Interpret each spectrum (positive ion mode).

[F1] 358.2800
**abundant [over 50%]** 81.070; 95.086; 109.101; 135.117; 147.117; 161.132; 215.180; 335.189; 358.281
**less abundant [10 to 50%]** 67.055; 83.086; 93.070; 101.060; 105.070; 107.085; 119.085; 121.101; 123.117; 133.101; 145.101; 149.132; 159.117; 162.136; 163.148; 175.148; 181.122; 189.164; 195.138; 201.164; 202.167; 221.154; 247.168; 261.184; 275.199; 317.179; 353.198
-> By mass alone: 149.132 C11H17+, 147.117 C11H15+, 145.101 C11H13+, 135.117 C10H15+, 133.101 C10H13+, 123.117 C9H15+, 121.101 C9H13+, 119.085 C9H11+, 109.101 C8H13+, 107.085 C8H11+, 105.070 C8H9+, 101.060 C5H9O2+, 95.086 C7H11+, 93.070 C7H9+, 83.086 C6H11+, 81.070 C6H9+, 67.055 C5H7+. Formula: undetermined. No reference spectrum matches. Retention 4.8 min.

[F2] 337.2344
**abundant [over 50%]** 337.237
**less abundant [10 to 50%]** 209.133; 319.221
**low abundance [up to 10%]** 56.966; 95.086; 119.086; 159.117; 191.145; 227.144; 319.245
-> By mass alone: 119.086 C9H11+, 95.086 C7H11+. Formula: undetermined. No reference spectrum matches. Retention 4.8 min.

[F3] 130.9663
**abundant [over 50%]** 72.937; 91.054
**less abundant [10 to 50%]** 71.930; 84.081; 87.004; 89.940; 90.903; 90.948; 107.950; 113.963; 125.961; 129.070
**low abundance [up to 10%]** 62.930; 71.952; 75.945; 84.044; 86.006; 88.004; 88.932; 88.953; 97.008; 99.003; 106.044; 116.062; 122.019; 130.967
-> Reads as inorganic or metal-containing ion. (p = 0.80). Retention 4.9 min.

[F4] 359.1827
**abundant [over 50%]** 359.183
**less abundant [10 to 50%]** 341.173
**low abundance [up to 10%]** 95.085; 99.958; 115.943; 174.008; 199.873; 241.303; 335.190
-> Ion formula probably C19H28NaO5+. (p = 0.82). Retention 4.9 min.
Assigned peaks: 359.183 precursor; 341.173 C19H26NaO4+; 95.085 C7H11+

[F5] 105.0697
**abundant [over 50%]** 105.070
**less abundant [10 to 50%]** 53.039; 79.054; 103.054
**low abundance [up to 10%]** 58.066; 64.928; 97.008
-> The ion is C8H9+. Retention 5.0 min.

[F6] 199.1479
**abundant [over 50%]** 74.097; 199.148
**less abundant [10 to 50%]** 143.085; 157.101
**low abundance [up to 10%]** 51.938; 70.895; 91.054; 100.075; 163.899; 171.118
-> Ion formula probably C15H19+. Retention 5.0 min.

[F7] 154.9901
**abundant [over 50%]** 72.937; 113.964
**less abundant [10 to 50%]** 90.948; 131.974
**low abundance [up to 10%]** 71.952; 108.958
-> Reads as inorganic or metal-containing ion. (p = 0.80). Retention 5.0 min.

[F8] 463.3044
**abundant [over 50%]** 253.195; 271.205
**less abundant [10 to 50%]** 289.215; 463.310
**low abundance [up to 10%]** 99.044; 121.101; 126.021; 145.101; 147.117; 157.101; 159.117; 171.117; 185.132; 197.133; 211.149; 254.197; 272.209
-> Ion C27H43O6+, likely [M+H]+ of C27H42O6; structure open. (p = 0.83). Retention 5.1 min.
Assigned peaks: 463.310 precursor; 289.215 C19H29O2+; 271.205 C19H27O+; 253.195 C19H25+; 211.149 C16H19+; 197.133 C15H17+; 185.132 C14H17+; 171.117 C13H15+; 159.117 C12H15+; 121.101 C9H13+; 99.044 C5H7O2+

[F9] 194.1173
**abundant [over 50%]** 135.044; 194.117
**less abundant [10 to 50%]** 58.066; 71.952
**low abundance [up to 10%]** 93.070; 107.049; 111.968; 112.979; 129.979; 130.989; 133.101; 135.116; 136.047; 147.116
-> Ion C11H16NO2+, likely [M]+ of C11H16NO2; structure open. (p = 0.79). Retention 5.1 min.
Assigned peaks: 194.117 precursor; 135.044 C8H7O2+; 133.101 C10H13+; 107.049 C7H7O+; 58.066 C3H8N+
Structure candidates for C11H16NO2 [M]+, most likely first: (4-carboxyphenyl)methyl-trimethylazanium, C[N+](C)(C)Cc1ccc(C(=O)O)cc1 0.48; (3-carboxyphenyl)methyl-trimethylazanium, C[N+](C)(C)Cc1cccc(C(=O)O)c1 0.03; other 0.49

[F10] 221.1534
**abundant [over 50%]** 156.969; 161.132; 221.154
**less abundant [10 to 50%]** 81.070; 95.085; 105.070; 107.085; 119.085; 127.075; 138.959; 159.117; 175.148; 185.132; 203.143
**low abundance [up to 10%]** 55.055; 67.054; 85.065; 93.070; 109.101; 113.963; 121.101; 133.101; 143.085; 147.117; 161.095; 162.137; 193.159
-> Ion C14H21O2+, likely [M+H]+ of C14H20O2; structure open. (p = 0.89). Retention 5.1 min.
Assigned peaks: 221.154 precursor; 203.143 C14H19O+; 193.159 C13H21O+; 185.132 C14H17+; 175.148 C13H19+; 161.132 C12H17+; 159.117 C12H15+; 147.117 C11H15+; 143.085 C11H11+; 133.101 C10H13+; 127.075 C7H11O2+; 121.101 C9H13+; 119.085 C9H11+; 109.101 C8H13+; 107.085 C8H11+; 105.070 C8H9+; 95.085 C7H11+; 93.070 C7H9+; 85.065 C5H9O+; 81.070 C6H9+; 67.054 C5H7+; 55.055 C4H7+

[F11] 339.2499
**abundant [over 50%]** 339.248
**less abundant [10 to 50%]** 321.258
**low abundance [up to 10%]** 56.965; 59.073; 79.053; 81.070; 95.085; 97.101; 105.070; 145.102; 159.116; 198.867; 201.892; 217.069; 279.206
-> By mass alone: 105.070 C8H9+, 97.101 C7H13+, 95.085 C7H11+, 81.070 C6H9+. Formula: undetermined. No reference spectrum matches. Retention 5.1 min.

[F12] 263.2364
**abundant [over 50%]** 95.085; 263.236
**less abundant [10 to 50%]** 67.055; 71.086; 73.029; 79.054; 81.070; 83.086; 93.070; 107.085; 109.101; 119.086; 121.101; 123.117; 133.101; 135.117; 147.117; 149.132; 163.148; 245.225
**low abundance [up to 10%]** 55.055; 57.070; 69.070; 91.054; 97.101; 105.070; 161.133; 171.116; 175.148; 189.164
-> The ion is C18H31O+. Likely class: Fatty Acyls. (p = 1.00). Retention 5.2 min.
Assigned peaks: 263.236 precursor; 245.225 C18H29+; 189.164 C14H21+; 175.148 C13H19+; 163.148 C12H19+; 161.133 C12H17+; 149.132 C11H17+; 147.117 C11H15+; 135.117 C10H15+; 133.101 C10H13+; 123.117 C9H15+; 121.101 C9H13+; 119.086 C9H11+; 109.101 C8H13+; 107.085 C8H11+; 105.070 C8H9+; 97.101 C7H13+; 95.085 C7H11+; 93.070 C7H9+; 91.054 C7H7+; 83.086 C6H11+; 81.070 C6H9+; 79.054 C6H7+; 71.086 C5H11+; 69.070 C5H9+; 67.055 C5H7+; 57.070 C4H9+; 55.055 C4H7+

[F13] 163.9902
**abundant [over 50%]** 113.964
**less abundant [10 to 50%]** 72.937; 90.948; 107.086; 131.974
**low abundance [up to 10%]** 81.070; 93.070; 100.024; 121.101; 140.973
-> Reads as inorganic or metal-containing ion. (p = 0.80). Retention 5.2 min.

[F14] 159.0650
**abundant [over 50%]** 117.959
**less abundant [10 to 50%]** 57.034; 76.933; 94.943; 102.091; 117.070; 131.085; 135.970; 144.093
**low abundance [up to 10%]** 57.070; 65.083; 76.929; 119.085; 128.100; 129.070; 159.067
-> Reads as inorganic or metal-containing ion. A better scan would help confirm this. (p = 0.78). Retention 5.2 min.

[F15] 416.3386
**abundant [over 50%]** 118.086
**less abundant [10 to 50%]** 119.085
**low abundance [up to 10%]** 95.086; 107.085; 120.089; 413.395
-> Ion formula probably C23H46NO5+. A better scan would help confirm this. (p = 0.55). Retention 5.2 min.
Assigned peaks: 119.085 C9H11+; 118.086 C5H12NO2+

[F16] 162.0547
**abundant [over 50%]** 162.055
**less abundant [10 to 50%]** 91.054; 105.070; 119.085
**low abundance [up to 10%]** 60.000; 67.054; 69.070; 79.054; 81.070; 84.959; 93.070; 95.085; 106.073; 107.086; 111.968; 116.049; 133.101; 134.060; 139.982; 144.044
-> Ion C9H8NO2+, likely [M+H]+ of C9H7NO2; structure open. Retention 5.2 min.

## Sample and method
Organism: Mus musculus
Acquired on: Q Exactive
Method: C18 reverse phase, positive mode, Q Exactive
Treatment: MV
Extract: methanol-water (1:1)
Latitude and longitude as deposited: 42.06 N, 87.67 W
Time: necropsy
Material: stool
Sleep: sleep deprivation
Strain: C57BL/6N
Study: ONR Primary - Stool
Accession: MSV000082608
